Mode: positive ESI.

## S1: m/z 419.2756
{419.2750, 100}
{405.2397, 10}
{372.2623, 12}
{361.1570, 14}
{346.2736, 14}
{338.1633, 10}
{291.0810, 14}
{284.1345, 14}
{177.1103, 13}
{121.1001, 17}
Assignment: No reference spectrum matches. No confident formula. Fragments with one fitting formula: 121.1001 C9H13+. tR 4.6 min.

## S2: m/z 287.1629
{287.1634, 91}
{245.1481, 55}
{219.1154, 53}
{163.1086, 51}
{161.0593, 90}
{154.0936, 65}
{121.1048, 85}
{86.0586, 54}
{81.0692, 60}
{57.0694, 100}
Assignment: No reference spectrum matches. No confident formula. Fragments with one fitting formula: 81.0692 C6H9+, 57.0694 C4H9+. tR 2.4 min.

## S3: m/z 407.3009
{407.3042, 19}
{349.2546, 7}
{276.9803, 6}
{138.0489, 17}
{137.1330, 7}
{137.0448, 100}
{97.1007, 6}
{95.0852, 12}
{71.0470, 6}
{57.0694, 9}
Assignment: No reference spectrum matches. No confident formula. Fragments with one fitting formula: 97.1007 C7H13+, 95.0852 C7H11+, 57.0694 C4H9+. tR 2.7 min.

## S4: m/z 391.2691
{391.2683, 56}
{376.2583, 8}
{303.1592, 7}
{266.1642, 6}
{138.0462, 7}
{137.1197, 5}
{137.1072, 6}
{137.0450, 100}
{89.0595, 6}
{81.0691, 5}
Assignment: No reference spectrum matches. No confident formula. Fragments with one fitting formula: 137.1072 C8H13N2+, 89.0595 C4H9O2+. tR 3.0 min.

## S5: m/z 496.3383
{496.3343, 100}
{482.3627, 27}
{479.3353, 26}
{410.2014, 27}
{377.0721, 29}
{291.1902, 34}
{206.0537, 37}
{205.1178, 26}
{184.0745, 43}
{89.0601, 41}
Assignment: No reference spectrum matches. No confident formula. Fragments with one fitting formula: 89.0601 C4H9O2+. tR 2.3 min.

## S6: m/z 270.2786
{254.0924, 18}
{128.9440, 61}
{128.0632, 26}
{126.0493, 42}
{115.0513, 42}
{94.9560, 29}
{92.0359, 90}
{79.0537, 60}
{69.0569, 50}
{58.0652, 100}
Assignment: Best ion formula, uncertain: C17H36NO+. A better scan would help confirm this. Some main peaks are unassigned, so the spectrum may be mixed. tR 2.4 min.

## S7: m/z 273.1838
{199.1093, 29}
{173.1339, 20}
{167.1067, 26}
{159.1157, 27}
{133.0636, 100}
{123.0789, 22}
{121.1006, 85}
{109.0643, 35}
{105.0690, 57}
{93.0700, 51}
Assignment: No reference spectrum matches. No confident formula. Fragments with one fitting formula: 167.1067 C10H15O2+, 159.1157 C12H15+, 121.1006 C9H13+, 105.0690 C8H9+, 93.0700 C7H9+. tR 0.9 min.

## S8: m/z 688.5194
{688.5189, 83} = C34H74NO12+ precursor
{504.3078, 28}
{503.3060, 100} = C22H47O12+
{485.2918, 13}
{309.1891, 12} = C14H29O7+
{184.0725, 13} = C9H12O4+•
{177.1110, 35} = C8H17O4+
{133.0847, 55} = C6H13O3+
{99.1148, 13}
{89.0599, 18} = C4H9O2+
Assignment: Best ion formula, uncertain: C34H74NO12+. Confidence 0.64. tR 3.5 min.
Candidates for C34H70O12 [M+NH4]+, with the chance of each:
  CCCCCCCCCCCCOCCOCCOCCOCCOCCOCCOCCOCCOCCOCCOCCO (18%)
  none of these (82%)

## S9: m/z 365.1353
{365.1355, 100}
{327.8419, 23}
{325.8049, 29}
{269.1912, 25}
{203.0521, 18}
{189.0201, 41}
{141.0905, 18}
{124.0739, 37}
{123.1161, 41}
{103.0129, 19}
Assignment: Best ion formula, uncertain: C20H22NaO5+. A better scan would help confirm this. Some main peaks are unassigned, so the spectrum may be mixed. tR 3.0 min.

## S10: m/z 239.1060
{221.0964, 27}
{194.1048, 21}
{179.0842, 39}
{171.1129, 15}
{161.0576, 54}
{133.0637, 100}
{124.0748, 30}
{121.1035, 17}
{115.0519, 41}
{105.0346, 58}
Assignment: Likely formula C16H14O2 ([M+H]+, ion C16H15O2+). Some main peaks are unassigned, so the spectrum may be mixed. tR 1.4 min.

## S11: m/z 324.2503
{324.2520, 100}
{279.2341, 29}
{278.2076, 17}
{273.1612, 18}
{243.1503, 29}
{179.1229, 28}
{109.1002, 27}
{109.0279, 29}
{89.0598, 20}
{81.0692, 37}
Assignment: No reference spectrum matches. No confident formula. Precursor loses C2H6O to 278.2076. Fragments with one fitting formula: 109.1002 C8H13+, 89.0598 C4H9O2+, 81.0692 C6H9+. tR 1.8 min.

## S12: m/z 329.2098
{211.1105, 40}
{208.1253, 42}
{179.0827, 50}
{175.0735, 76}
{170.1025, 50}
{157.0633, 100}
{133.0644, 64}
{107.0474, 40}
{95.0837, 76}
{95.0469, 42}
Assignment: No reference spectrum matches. No confident formula. Fragments with one fitting formula: 170.1025 C6H12N5O+. tR 4.7 min.

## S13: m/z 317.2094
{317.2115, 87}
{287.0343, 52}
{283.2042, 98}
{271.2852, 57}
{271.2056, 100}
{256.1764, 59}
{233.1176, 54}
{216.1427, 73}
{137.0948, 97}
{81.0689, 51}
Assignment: Ion formula C20H29O3+; adduct and structure open. A better scan would help confirm this. tR 1.5 min.

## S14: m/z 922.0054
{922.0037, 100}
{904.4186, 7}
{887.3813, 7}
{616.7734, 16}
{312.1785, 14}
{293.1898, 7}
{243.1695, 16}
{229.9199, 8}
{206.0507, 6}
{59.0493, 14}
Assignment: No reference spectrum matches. No confident formula. Fragments with one fitting formula: 59.0493 C3H7O+. tR 2.2 min.

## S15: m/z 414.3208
{121.0644, 55} = C8H9O+
{119.0855, 100} = C9H11+
{117.0689, 23} = C9H9+
{105.0689, 20} = C8H9+
{91.0535, 96} = C7H7+
{77.0382, 98} = C6H5+
{71.0853, 35} = C5H11+
{65.0392, 22} = C5H5+
{57.0696, 64} = C4H9+
{57.0328, 20} = C3H5O+
Assignment: Best ion formula, uncertain: C23H44NO5+. A better scan would help confirm this. Confidence 0.70. tR 4.4 min.
Candidates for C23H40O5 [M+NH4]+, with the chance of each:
  Pimilprost, CCCCC(C)CC(O)C=CC1C(O)CC2CC(CCOCC(=O)OC)CC21 (18%)
  none of these (82%)

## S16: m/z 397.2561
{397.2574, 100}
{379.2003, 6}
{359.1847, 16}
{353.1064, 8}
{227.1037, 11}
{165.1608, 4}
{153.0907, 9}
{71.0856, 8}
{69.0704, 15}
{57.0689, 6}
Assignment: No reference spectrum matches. No confident formula. Fragments with one fitting formula: 71.0856 C5H11+, 69.0704 C5H9+, 57.0689 C4H9+. tR 2.9 min.

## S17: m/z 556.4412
{556.4409, 8} = C28H62NO9+ precursor
{373.2302, 8}
{372.2302, 15}
{371.2267, 100} = C16H35O9+
{327.2017, 9} = C14H31O8+
{177.1116, 40} = C8H17O4+
{133.0856, 65} = C6H13O3+
{90.0631, 8}
{89.0596, 64} = C4H9O2+
{71.0847, 8} = C5H11+
Assignment: Tentatively Octaethylene glycol monododecyl ether, CCCCCCCCCCCCOCCOCCOCCOCCOCCOCCOCCOCCO or a related isomer (C28H58O9, [M+NH4]+). Confidence 0.50. tR 3.6 min.
Candidates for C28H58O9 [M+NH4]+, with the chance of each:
  Octaethylene glycol monododecyl ether, CCCCCCCCCCCCOCCOCCOCCOCCOCCOCCOCCOCCO (43%)
  CCCCCCCCCCC(C)OCCOCCOCCOCCOCCOCCOCCOCCO (in silico) (4%)
  CCCCCCCCCC(CC)OCCOCCOCCOCCOCCOCCOCCOCCO (in silico) (3%)
  none of these (50%)

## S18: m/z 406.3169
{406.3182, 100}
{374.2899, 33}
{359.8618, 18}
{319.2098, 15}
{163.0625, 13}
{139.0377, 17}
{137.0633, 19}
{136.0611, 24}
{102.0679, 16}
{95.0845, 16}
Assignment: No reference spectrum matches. No confident formula. Precursor loses CH4O to 374.2899. Fragments with one fitting formula: 95.0845 C7H11+. tR 1.8 min.

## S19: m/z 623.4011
{623.3981, 23} = C30H60N2O9P+ precursor
{451.6879, 10}
{448.1597, 10}
{437.2131, 9}
{348.1966, 9}
{342.1315, 8}
{184.0731, 100} = C5H15NO4P+
{133.0847, 14} = C6H13O3+
{74.0595, 13} = C3H8NO+
{60.0811, 10} = C3H10N+
Assignment: Likely the lipid PC 22:2;O (C30H56NO9P, [M+NH4]+). A better scan would help confirm this. Confidence 0.73. tR 1.3 min.

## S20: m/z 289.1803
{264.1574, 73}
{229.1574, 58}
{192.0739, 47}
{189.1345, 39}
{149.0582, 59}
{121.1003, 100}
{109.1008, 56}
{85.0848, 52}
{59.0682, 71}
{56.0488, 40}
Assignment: Best ion formula, uncertain: C18H25O3+. Some main peaks are unassigned, so the spectrum may be mixed. tR 1.0 min.

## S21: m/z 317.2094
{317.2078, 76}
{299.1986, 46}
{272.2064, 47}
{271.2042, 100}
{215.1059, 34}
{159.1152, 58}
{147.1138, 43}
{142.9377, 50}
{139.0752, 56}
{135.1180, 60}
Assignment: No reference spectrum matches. No confident formula. Precursor loses H2O to 299.1986, CH2O2 to 271.2042. tR 2.3 min.

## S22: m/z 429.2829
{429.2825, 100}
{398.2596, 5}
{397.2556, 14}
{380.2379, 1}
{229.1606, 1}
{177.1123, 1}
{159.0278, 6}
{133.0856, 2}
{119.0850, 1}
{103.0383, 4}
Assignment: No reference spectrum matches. No confident formula. Precursor loses CH4O to 397.2556. Fragments with one fitting formula: 133.0856 C6H13O3+, 119.0850 C9H11+, 103.0383 C4H7O3+. tR 2.9 min.

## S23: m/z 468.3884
{283.1742, 100} = C12H27O7+
{195.1215, 13} = C8H19O5+
{177.1124, 17}
{134.0881, 9}
{133.0855, 75}
{124.0809, 13}
{89.0597, 89}
{85.1011, 10} = C6H13+
{73.0641, 12} = C4H9O+
{57.0694, 11} = C4H9+
Assignment: Likely formula C24H50O7 ([M+NH4]+, ion C24H54NO7+). Confidence 0.80. tR 3.8 min.
Candidates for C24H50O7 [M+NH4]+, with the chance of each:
  Hexaethylene glycol monododecyl ether, CCCCCCCCCCCCOCCOCCOCCOCCOCCOCCO (38%)
  CCCCCCCCCCC(C)OCCOCCOCCOCCOCCOCCO (in silico) (5%)
  none of these (57%)

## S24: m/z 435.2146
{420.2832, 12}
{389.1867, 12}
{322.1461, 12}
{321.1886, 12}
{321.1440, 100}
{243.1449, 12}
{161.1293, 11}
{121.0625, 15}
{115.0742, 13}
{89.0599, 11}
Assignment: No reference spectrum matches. No confident formula. Fragments with one fitting formula: 89.0599 C4H9O2+. tR 2.5 min.

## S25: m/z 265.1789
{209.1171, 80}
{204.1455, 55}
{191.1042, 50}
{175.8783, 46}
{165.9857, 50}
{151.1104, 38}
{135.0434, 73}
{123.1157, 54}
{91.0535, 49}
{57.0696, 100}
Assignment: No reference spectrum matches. Candidate ion formulas, none certain: C16H25O3+ 0.40. Fragments with one fitting formula: 123.1157 C9H15+, 91.0535 C7H7+, 57.0696 C4H9+. tR 1.4 min.

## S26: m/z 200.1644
{159.1170, 16}
{159.0460, 18}
{130.1222, 13} = C7H16NO+ (C4H6O lost)
{117.0693, 13}
{102.0911, 87} = C5H12NO+ (C6H10O lost)
{97.0256, 12}
{88.0756, 77} = C4H10NO+
{74.0593, 18} = C3H8NO+
{72.0882, 38}
{57.0693, 100} = C4H9+
Assignment: Likely formula C11H21NO2 ([M+H]+, ion C11H22NO2+). Confidence 0.84. tR 1.9 min.

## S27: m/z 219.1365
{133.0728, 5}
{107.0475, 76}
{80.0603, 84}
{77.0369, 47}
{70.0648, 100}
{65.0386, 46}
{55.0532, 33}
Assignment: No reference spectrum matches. No confident formula. Fragments with one fitting formula: 70.0648 C4H8N+, 65.0386 C5H5+, 55.0532 C4H7+. tR 2.4 min.

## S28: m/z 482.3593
{482.3622, 27} = C24H53NO6P+ precursor
{451.2676, 13}
{332.1972, 14}
{296.1540, 8}
{283.1978, 11}
{193.1542, 14}
{163.1490, 15}
{105.1084, 18}
{104.1074, 100} = C5H14NO+
{86.0958, 15} = C5H12N+
Assignment: Likely the lipid LPC O-16:0 (C24H52NO6P, [M+H]+). A better scan would help confirm this. Confidence 0.84. tR 2.8 min.

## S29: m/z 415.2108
{317.1717, 11}
{191.1787, 9} = C14H23+
{184.0722, 15} = C9H12O4+•
{175.1091, 11}
{135.0809, 21}
{133.0645, 16} = C9H9O+
{120.0875, 16}
{119.0848, 100} = C9H11+
{104.1056, 11}
{87.0801, 9} = C5H11O+
Assignment: Likely formula C24H30O6 ([M+H]+, ion C24H31O6+). Confidence 0.80. tR 1.4 min.

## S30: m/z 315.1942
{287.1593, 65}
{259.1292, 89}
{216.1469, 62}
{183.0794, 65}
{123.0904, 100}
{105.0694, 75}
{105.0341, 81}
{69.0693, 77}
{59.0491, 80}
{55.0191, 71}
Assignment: Best ion formula, uncertain: C20H27O3+. A better scan would help confirm this. Some main peaks are unassigned, so the spectrum may be mixed. tR 1.9 min.

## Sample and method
Organism or sample type: Tunicata
Mass spectrometer: 6545 Q-TOF LC/MS
Study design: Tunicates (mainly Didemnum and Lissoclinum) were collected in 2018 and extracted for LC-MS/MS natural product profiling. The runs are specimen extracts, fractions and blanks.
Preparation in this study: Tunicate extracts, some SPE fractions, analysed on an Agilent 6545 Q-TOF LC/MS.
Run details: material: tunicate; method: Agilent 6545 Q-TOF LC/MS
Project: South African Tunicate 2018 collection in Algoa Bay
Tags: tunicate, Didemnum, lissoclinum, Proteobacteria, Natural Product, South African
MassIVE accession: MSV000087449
